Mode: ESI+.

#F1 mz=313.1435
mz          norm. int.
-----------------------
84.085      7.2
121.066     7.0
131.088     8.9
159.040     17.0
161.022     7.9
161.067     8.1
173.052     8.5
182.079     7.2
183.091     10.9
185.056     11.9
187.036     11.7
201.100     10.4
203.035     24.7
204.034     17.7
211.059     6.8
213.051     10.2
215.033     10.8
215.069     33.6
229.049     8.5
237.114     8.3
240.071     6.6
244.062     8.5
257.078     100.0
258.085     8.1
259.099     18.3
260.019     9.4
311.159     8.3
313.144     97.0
Ion formula probably C19H21O4+. Much of the strong signal is not assigned to this ion. Observed at 11.8 min.

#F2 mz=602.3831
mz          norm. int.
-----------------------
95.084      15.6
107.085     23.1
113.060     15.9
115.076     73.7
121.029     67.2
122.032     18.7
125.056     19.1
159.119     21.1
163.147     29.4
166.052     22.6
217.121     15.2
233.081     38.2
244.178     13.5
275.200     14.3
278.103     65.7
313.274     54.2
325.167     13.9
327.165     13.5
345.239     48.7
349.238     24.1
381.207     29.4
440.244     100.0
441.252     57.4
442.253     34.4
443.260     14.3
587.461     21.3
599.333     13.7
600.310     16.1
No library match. Formula: undetermined. Low-mass fragments fit 163.147 C12H19+, 113.060 C6H9O2+, 107.085 C8H11+. Observed at 11.7 min.

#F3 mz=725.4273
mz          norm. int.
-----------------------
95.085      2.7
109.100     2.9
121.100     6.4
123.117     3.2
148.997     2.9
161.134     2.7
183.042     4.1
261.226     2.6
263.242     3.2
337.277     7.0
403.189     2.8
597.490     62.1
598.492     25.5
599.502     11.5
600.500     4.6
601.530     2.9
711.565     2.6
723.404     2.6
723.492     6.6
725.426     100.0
Ion formula probably C42H61O10+. A better scan would help confirm this. Observed at 12.0 min.

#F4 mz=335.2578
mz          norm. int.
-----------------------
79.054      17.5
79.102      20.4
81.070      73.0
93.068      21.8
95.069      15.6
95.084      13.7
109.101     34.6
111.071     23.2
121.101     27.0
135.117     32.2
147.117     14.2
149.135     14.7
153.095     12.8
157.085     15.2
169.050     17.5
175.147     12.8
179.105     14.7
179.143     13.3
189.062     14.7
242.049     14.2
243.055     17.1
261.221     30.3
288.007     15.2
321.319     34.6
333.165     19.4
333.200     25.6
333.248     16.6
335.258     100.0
Composition C21H35O3+; not identified further. May be an in-source fragment. Observed at 11.9 min.

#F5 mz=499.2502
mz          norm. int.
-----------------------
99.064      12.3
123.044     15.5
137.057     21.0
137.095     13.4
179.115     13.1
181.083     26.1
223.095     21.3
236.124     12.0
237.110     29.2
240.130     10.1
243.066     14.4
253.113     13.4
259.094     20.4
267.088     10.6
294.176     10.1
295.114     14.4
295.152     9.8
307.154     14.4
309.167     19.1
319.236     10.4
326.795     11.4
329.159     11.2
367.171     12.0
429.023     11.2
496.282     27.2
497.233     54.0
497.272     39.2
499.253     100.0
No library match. Formula: undetermined. Observed at 13.4 min.

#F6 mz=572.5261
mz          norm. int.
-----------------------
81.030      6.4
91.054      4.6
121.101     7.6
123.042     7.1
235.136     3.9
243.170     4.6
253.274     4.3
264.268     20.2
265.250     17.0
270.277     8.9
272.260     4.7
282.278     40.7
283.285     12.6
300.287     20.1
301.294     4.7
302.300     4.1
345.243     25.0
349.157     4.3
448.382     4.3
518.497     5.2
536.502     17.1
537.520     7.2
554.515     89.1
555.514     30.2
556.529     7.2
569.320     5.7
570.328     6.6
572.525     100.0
C34H70NO5+; most likely C34H69NO5 as [M+H]+. No structure assigned. A better scan would help confirm this. (p = 0.78). Observed at 12.5 min.
Peaks: 572.525 = C34H70NO5+ (precursor) | 554.515 = C34H68NO4+ loss of H2O | 536.502 = C34H66NO3+ loss of 2 H2O | 282.278 = C18H36NO+ | 264.268 = C18H34N+ | 121.101 = C9H13+ | 91.054 = C7H7+

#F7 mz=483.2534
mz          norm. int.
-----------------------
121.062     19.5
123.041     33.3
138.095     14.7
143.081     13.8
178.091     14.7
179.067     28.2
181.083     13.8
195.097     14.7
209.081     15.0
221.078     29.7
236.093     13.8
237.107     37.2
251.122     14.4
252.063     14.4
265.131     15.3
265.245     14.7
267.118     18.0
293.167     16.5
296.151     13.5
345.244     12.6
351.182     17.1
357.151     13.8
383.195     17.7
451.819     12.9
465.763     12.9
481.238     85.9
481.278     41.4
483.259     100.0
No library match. Formula: undetermined. Low-mass fragments fit 143.081 C6H11N2O2+. Observed at 13.9 min.

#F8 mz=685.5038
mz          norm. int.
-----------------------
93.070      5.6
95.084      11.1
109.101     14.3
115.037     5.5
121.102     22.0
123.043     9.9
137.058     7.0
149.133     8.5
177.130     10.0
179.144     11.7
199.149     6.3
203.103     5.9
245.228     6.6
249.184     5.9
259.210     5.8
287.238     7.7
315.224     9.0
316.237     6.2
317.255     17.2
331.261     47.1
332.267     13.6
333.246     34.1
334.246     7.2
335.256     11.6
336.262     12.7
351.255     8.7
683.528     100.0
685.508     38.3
Ion formula probably C42H69O7+. A better scan would help confirm this. Much of the strong signal is not assigned to this ion. Observed at 12.4 min.

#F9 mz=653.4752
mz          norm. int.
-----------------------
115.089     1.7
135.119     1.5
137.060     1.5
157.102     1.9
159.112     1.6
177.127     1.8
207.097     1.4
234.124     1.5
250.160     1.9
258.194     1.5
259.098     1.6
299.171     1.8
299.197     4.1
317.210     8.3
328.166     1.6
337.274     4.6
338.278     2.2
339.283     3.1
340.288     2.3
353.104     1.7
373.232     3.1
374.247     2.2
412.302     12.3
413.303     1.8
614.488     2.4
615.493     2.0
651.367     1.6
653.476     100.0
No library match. Formula: undetermined. Low-mass fragments fit 137.060 C8H9O2+. Observed at 12.0 min.

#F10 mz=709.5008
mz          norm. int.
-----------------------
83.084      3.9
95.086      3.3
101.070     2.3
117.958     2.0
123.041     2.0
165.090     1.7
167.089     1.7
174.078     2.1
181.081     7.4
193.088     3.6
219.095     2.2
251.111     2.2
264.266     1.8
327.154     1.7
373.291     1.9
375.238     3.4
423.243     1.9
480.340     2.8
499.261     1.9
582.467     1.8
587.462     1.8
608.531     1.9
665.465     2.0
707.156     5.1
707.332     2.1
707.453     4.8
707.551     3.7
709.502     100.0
Ion formula probably C42H70NaO7+. Another ion of the same compound would help confirm this. Observed at 12.8 min.

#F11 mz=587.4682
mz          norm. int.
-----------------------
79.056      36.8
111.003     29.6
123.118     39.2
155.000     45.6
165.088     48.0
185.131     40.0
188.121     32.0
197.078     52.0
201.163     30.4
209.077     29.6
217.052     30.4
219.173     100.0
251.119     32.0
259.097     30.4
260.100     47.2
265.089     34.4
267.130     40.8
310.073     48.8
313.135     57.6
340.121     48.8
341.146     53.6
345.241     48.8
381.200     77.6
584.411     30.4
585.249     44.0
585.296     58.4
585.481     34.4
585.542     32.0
Ion formula probably C37H63O5+. Another ion of the same compound would help confirm this. Much of the strong signal is not assigned to this ion. Observed at 12.6 min.

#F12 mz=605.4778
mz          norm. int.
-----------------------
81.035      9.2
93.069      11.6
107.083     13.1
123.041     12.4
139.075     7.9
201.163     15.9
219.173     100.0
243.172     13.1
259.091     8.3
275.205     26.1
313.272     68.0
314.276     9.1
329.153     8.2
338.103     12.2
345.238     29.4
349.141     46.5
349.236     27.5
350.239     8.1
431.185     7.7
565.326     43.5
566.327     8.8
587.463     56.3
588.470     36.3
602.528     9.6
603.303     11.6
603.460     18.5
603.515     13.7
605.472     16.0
Ion formula probably C37H65O6+. (p = 0.82). Observed at 12.6 min.
Peaks: 605.472 = C37H65O6+ (precursor) | 587.463 = C37H63O5+ loss of H2O | 349.236 = C21H33O4+ | 313.272 = C19H37O3+ | 219.173 = C15H23O+ | 201.163 = C15H21+ | 139.075 = C8H11O2+ | 93.069 = C7H9+

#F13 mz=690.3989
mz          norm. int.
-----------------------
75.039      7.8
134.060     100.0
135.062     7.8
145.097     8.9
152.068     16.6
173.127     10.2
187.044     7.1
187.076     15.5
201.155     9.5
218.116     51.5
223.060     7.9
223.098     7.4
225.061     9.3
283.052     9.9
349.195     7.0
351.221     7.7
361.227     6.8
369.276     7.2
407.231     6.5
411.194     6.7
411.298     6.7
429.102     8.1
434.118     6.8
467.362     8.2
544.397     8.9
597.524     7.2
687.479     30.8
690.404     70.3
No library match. Formula: undetermined. Low-mass fragments fit 145.097 C6H13N2O2+. Observed at 11.8 min.

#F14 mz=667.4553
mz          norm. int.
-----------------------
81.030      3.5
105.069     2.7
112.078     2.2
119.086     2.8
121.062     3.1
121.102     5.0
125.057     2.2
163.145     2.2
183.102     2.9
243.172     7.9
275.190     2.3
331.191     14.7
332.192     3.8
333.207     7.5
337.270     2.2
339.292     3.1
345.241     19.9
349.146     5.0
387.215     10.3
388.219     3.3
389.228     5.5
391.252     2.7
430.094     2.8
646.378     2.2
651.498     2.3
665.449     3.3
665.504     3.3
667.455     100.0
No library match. Formula: undetermined. Low-mass fragments fit 119.086 C9H11+, 105.069 C8H9+. Observed at 11.8 min.

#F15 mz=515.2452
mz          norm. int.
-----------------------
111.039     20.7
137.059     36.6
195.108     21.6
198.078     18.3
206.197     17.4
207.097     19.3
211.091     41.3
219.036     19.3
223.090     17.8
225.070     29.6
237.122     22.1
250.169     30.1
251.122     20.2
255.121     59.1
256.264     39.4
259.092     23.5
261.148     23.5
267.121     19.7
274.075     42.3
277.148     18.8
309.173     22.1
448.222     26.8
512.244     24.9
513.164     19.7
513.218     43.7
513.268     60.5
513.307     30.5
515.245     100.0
Ion formula probably C21H35N6O9+. This spectrum alone may not be enough to confirm it. (p = 0.75). Observed at 13.7 min.
Peaks: 515.245 = C21H35N6O9+ (precursor) | 261.148 = C16H21O3+ | 259.092 = C10H15N2O6+ | 237.122 = C12H17N2O3+ | 219.036 = C5H7N4O6+ | 207.097 = C7H15N2O5+ | 206.197 = C8H24N5O+ | 198.078 = C12H10N2O+• | 195.108 = C5H15N4O4+ | 137.059 = C8H9O2+

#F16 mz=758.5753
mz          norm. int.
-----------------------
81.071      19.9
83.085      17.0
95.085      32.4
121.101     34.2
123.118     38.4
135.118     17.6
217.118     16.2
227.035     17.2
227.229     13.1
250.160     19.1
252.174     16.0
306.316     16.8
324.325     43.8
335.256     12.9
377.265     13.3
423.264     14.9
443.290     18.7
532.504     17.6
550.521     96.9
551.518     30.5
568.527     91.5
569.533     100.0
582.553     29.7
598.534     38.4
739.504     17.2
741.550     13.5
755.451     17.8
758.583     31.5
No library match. Formula: undetermined. Low-mass fragments fit 121.101 C9H13+, 95.085 C7H11+, 83.085 C6H11+. Observed at 11.9 min.

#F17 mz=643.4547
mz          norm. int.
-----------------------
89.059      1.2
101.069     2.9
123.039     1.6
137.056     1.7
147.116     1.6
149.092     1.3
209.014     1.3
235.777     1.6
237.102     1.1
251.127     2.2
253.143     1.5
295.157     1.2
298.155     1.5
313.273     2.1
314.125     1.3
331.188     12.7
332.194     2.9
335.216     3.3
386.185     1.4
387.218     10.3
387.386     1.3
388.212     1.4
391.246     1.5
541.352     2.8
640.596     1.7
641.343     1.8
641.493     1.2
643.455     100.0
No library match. Formula: undetermined. Low-mass fragments fit 149.092 C5H13N2O3+, 147.116 C11H15+. Observed at 12.2 min.

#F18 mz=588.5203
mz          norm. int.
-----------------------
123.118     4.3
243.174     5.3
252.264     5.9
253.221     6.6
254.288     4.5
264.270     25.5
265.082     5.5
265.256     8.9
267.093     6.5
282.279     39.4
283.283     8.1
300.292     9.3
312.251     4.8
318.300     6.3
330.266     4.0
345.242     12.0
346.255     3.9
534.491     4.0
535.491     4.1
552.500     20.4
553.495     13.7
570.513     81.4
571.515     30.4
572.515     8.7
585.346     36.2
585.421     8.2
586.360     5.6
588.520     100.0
Ion formula probably C34H70NO6+. A better scan would help confirm this. Observed at 11.7 min.

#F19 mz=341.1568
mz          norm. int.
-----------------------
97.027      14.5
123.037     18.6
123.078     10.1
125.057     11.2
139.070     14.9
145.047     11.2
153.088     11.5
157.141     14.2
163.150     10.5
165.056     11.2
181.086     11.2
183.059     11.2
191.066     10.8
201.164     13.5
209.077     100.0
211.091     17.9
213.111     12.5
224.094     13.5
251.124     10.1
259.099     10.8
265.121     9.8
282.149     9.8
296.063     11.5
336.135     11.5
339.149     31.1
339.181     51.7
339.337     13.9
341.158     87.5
Ion formula probably C15H26NaO7+. This spectrum alone may not be enough to confirm it. Observed at 13.8 min.

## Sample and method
Species: Citrus sinensis
Mass spectrometer: maXis 4G
Preparation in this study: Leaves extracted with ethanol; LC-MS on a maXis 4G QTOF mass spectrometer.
Extract: ethanol
Material: leaf
Method: maXis 4G LC-MS
Dataset: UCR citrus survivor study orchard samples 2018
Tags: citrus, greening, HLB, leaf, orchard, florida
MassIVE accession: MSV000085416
